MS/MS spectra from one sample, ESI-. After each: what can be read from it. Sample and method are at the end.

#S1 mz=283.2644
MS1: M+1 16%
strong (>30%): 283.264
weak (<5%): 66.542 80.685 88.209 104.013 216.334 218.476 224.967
Tentative composition C18H35O2-. This scan alone may not settle the call. tR 126 s. Energy setting: 35.

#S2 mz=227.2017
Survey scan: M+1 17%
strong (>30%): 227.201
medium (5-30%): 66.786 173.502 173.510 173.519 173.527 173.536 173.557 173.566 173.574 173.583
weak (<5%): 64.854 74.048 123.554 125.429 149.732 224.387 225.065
Tentative composition C14H27O2-. This scan alone may not settle the call. tR 128 s. Energy setting: 35.

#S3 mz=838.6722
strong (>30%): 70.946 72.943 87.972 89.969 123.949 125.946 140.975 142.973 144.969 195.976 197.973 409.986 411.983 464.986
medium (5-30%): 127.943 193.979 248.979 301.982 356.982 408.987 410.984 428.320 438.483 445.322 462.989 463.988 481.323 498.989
Reads as multiply charged ion. This ion alone may not settle the call. The spectrum may be mixed. tR 128 s. Energy setting: 35.

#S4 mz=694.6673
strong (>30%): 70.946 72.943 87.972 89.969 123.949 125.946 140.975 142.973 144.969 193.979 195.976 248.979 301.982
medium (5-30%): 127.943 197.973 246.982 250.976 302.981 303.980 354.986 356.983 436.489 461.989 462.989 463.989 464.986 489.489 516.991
Reads as inorganic or metal-containing ion. The spectrum may be mixed. tR 129 s. Energy setting: 35.

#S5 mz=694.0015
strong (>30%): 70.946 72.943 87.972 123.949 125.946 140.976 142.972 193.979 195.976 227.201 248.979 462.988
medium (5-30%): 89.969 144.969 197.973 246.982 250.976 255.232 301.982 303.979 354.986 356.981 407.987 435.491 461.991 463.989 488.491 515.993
Reads as inorganic or metal-containing ion. The spectrum may be mixed. tR 129 s. Energy setting: 35.

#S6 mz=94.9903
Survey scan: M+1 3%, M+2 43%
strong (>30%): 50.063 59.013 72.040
Precursor loses HCl to 59.013. Ion formula C2H4ClO2-; adduct and structure open. This scan alone may not settle the call. tR 130 s. Energy setting: 35.
Possible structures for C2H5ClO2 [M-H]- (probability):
- 1-chloroethane-1,1-diol, CC(O)(O)Cl, p=28%
- 2-chloroethane-1,1-diol, OC(O)CCl, p=10%
- 1-chloroethane-1,2-diol, OCC(O)Cl, p=7%
- something else, p=55%

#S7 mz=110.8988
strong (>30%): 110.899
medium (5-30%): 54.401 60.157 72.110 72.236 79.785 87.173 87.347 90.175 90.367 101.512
Reads as inorganic or metal-containing ion. This scan alone may not settle the call. tR 131 s. Energy setting: 35.

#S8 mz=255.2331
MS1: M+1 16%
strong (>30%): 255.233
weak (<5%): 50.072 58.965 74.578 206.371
Tentative composition C16H31O2-. This scan alone may not settle the call. tR 131 s. Energy setting: 35.

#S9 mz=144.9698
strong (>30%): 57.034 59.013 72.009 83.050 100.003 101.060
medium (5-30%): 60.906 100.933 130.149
Reads as inorganic or metal-containing ion. This scan alone may not settle the call. The spectrum may be mixed. tR 132 s. Energy setting: 35.

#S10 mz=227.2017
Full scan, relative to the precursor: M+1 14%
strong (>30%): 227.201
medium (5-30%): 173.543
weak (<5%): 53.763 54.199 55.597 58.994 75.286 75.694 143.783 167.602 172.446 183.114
Tentative composition C14H27O2-. May be an in-source fragment. tR 133 s. Energy setting: 35.

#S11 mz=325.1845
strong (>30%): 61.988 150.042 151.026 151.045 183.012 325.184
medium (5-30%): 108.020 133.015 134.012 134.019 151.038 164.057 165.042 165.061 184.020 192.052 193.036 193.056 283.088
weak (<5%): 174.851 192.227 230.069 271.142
Tentative composition C18H29O3S-. This scan alone may not settle the call. Much of the strong signal is not assigned to this ion. The spectrum may be mixed. tR 135 s. Energy setting: 35.

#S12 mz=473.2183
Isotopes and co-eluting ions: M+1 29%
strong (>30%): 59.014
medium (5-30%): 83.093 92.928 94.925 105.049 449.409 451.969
Tentative composition C26H33O8-. This scan alone may not settle the call. Much of the strong signal is not assigned to this ion. tR 135 s. Energy setting: 35.

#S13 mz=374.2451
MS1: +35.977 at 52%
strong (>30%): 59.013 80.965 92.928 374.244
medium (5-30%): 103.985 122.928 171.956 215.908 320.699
Tentative composition C21H32N3O3-. This ion alone may not settle the call. Much of the strong signal is not assigned to this ion. tR 135 s. Energy setting: 35.

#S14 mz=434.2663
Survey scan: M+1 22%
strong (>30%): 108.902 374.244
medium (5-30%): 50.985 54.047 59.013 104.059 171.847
Precursor loses C2H4O2 to 374.244. Formula: undetermined. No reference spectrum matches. tR 135 s. Energy setting: 35.

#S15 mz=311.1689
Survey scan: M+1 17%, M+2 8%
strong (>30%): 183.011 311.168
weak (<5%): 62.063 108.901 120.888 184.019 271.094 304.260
C17H27O3S-; most likely C17H28O3S as [M-H]-. No structure assigned. Class: Benzene and substituted derivatives. This scan alone may not settle the call. tR 136 s. Energy setting: 35.

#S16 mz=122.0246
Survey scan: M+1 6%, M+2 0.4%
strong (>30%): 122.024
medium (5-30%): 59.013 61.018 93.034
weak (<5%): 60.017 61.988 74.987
Ion formula C6H4NO2-; adduct and structure open. This scan alone may not settle the call. tR 136 s. Energy setting: 35.

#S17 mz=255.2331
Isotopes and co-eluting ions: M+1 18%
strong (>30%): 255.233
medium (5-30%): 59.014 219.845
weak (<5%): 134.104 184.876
Ion formula C16H31O2-; adduct and structure open. May be an in-source fragment. tR 137 s. Energy setting: 35.

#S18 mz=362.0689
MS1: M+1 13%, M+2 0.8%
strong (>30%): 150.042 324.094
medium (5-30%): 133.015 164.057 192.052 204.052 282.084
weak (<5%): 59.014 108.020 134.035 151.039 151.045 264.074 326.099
C12H15ClN5O6-; most likely C12H15N5O6 as [M+Cl]-. No structure assigned. Class: Purine nucleosides. What was isolated is the M+2 isotope of that ion. tR 137 s. Energy setting: 35.

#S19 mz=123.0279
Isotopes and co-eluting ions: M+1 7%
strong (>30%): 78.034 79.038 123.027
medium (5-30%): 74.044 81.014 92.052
Precursor loses CO2 to 79.038. Ion formula C6H4NO2-; adduct and structure open. What was isolated is the M+1 isotope of that ion. tR 137 s. Energy setting: 35.

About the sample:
Organism or sample type: Vibrio cholerae
Instrument: Thermo Fusion Orbitrap
Sample: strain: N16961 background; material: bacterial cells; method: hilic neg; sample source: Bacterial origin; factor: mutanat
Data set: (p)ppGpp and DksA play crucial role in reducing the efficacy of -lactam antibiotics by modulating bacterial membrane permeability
